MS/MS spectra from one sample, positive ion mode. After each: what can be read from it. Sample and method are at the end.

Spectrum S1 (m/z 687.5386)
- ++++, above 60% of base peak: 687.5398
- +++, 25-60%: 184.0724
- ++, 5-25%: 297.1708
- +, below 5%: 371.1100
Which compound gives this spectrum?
Probably SM 33:2;O2, C38H75N2O6P, as [M+H]+. Elutes at 319 s.
Peak assignments: m/z 184.0724 C5H15NO4P+; m/z 687.5398 C38H76N2O6P+ (precursor)

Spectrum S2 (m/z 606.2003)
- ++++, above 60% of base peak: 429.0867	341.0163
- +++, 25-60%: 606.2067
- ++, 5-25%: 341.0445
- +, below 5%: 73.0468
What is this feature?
Likely siloxane background ion. Elutes at 336 s.

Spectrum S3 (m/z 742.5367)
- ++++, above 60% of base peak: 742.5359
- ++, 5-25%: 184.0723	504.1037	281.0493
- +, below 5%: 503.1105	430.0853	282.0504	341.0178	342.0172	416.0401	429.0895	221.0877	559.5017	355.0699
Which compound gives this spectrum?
Tentative composition C41H77NO8P+. Elutes at 334 s.

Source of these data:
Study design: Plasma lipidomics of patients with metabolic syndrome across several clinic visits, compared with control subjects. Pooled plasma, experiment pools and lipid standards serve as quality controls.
Run details: run type: pooled QC
Data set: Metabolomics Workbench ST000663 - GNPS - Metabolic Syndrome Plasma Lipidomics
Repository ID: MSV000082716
